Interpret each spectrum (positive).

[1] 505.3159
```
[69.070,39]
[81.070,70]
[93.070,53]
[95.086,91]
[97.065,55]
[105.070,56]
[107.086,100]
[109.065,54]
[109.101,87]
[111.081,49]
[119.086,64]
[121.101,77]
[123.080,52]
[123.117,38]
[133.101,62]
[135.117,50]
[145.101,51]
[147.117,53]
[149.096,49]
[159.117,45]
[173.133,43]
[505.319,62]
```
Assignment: By mass alone: 173.133 C13H17+, 149.096 C10H13O+, 123.117 C9H15+, 123.080 C8H11O+, 119.086 C9H11+, 111.081 C7H11O+, 109.101 C8H13+, 109.065 C7H9O+, 107.086 C8H11+, 105.070 C8H9+, 97.065 C6H9O+, 95.086 C7H11+, 93.070 C7H9+, 81.070 C6H9+, 69.070 C5H9+. RT = 3.6 min

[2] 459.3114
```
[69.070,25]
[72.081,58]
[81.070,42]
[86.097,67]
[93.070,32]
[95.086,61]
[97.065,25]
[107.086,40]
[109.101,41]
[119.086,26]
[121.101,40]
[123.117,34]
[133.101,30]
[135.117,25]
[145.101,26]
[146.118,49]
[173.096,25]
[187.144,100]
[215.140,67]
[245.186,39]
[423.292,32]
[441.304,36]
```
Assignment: By mass alone: 146.118 C7H16NO2+, 123.117 C9H15+, 119.086 C9H11+, 109.101 C8H13+, 107.086 C8H11+, 97.065 C6H9O+, 95.086 C7H11+, 93.070 C7H9+, 86.097 C5H12N+, 81.070 C6H9+, 72.081 C4H10N+, 69.070 C5H9+. RT = 3.6 min

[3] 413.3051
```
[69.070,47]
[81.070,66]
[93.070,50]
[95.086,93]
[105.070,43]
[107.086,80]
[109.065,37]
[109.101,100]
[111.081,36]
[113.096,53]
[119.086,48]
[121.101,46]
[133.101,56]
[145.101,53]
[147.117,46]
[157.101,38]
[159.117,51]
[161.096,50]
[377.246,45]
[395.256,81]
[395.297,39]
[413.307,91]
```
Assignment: By mass alone: 157.101 C12H13+, 119.086 C9H11+, 113.096 C7H13O+, 111.081 C7H11O+, 109.101 C8H13+, 109.065 C7H9O+, 107.086 C8H11+, 105.070 C8H9+, 95.086 C7H11+, 93.070 C7H9+, 81.070 C6H9+, 69.070 C5H9+. RT = 3.7 min

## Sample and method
Source given for the study: environmental samples
Mass spectrometer: Q Exactive
Study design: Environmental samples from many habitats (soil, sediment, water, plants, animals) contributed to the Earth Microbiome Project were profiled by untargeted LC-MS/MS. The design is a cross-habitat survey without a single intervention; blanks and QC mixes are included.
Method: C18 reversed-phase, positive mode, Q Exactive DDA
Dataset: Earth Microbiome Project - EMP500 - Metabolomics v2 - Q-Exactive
